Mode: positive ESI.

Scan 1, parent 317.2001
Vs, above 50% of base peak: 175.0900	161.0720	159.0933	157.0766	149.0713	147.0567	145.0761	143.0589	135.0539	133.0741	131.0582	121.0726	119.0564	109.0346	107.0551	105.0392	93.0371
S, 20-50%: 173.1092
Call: Unassigned. Retention 5.3 min.

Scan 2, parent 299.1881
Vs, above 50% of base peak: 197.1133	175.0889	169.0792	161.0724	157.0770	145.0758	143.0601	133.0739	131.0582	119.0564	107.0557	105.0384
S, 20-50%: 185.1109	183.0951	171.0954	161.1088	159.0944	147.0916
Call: By mass alone: 147.0916 C9H11N2+, 143.0601 C9H7N2+. Retention 5.5 min.

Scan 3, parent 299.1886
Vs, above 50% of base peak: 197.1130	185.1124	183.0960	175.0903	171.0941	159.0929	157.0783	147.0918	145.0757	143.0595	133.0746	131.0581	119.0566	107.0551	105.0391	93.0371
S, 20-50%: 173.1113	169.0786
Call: By mass alone: 147.0918 C9H11N2+. Retention 5.5 min.

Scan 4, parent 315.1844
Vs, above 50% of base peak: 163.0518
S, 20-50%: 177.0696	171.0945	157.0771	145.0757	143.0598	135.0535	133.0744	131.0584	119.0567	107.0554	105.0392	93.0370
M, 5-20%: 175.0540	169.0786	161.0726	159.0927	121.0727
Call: Not annotated. Retention 5.2 min.

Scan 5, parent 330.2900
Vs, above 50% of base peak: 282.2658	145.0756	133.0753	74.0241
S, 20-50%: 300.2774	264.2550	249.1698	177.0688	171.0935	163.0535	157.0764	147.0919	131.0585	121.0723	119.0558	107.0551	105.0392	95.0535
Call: By mass alone: 147.0919 C9H11N2+, 74.0241 C2H4NO2+. Retention 5.2 min.

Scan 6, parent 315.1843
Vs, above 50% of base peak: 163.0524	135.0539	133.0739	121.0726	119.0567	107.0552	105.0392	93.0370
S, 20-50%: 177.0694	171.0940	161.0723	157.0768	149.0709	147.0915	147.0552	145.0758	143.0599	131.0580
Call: By mass alone: 147.0915 C9H11N2+, 143.0599 C9H7N2+. Retention 5.4 min.

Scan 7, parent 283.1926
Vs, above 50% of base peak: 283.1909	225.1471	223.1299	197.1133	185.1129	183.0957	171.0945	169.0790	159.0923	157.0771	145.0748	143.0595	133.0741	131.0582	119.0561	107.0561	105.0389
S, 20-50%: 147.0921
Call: By mass alone: 147.0921 C9H11N2+. Retention 5.4 min.

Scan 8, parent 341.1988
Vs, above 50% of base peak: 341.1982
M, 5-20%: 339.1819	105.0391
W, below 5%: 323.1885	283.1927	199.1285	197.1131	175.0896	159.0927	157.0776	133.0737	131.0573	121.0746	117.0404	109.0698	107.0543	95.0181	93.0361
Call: Precursor loses H2O to 323.1885. Retention 5.2 min.

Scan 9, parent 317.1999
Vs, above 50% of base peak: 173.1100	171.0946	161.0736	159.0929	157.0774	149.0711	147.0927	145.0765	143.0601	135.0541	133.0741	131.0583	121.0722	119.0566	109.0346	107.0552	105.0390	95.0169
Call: By mass alone: 143.0601 C9H7N2+. Retention 5.4 min.

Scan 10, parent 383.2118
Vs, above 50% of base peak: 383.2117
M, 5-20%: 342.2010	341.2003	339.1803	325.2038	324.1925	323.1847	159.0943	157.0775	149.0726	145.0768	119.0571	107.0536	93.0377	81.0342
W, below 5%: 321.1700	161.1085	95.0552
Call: Precursor loses C2H2O to 341.2003. Retention 5.4 min.

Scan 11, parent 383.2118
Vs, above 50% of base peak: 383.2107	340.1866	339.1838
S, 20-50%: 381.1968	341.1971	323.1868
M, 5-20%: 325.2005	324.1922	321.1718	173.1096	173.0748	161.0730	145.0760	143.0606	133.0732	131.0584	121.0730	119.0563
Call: By mass alone: 143.0606 C9H7N2+. Retention 5.5 min.

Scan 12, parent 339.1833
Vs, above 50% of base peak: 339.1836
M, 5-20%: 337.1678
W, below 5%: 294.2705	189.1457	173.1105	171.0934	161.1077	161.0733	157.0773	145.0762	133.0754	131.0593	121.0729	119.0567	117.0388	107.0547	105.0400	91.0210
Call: By mass alone: 161.1077 C10H13N2+. Retention 5.5 min.

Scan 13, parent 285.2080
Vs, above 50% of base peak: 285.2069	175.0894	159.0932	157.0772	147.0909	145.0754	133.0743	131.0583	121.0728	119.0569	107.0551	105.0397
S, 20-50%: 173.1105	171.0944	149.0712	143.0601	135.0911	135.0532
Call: By mass alone: 143.0601 C9H7N2+. Retention 5.2 min.

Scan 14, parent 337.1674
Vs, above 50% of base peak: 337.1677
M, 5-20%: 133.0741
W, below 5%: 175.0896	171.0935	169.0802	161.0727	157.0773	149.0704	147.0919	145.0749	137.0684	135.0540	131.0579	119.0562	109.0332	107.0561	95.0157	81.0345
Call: By mass alone: 147.0919 C9H11N2+. Retention 5.2 min.

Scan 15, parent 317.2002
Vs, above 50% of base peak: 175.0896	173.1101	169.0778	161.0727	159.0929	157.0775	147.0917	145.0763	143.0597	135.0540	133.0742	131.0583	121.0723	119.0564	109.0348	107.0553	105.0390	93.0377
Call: By mass alone: 147.0917 C9H11N2+. Retention 5.3 min.

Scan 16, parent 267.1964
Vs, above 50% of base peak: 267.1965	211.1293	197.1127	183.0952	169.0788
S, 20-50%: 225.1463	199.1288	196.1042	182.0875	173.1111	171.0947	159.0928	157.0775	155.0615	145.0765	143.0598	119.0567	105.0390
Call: No annotation. Retention 5.6 min.

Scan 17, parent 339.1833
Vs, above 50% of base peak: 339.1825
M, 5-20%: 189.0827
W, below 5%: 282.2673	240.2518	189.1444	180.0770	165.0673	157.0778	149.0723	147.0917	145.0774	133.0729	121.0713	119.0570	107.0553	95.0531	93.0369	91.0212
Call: By mass alone: 147.0917 C9H11N2+. Retention 5.6 min.

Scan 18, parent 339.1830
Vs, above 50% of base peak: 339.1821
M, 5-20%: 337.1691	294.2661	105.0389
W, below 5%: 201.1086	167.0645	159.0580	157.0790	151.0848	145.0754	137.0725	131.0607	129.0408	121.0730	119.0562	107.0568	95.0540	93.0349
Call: By mass alone: 131.0607 C8H7N2+. Retention 5.5 min.

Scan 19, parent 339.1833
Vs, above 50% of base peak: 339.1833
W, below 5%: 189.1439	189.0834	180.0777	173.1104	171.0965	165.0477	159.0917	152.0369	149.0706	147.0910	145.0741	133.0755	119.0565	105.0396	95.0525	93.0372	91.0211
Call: By mass alone: 149.0706 C8H9N2O+. Retention 5.7 min.

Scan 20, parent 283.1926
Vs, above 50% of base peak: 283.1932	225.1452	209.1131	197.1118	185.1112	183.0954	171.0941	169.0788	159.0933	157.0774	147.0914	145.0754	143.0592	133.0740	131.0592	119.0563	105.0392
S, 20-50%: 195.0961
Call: By mass alone: 147.0914 C9H11N2+. Retention 5.4 min.

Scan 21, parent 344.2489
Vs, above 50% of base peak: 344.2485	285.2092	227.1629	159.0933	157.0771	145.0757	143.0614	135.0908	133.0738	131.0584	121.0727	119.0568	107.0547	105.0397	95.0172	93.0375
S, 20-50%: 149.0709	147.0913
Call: Unassigned. Retention 5.7 min.

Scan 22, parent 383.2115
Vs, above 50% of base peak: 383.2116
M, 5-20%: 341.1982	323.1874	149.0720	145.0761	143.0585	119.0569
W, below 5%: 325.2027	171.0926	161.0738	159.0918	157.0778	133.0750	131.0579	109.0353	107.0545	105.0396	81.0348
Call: Unassigned. Retention 5.3 min.

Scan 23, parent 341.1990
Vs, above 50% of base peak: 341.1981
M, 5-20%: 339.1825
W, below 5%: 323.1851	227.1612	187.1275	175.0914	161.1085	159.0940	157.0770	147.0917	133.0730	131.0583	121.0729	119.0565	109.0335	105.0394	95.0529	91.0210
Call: By mass alone: 147.0917 C9H11N2+. Retention 5.2 min.

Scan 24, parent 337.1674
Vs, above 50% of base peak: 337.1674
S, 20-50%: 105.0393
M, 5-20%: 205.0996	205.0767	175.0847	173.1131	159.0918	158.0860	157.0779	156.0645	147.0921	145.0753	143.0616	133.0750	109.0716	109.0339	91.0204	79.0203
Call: By mass alone: 147.0921 C9H11N2+. Retention 5.5 min.

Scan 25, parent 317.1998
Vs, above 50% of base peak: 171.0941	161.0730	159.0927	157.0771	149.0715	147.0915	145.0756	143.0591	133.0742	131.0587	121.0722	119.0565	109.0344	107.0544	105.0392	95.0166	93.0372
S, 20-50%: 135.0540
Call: By mass alone: 147.0915 C9H11N2+. Retention 5.4 min.

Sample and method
Source: Lobophytum sp.
Mass spectrometer: maXis
Material: soft coral extract
Data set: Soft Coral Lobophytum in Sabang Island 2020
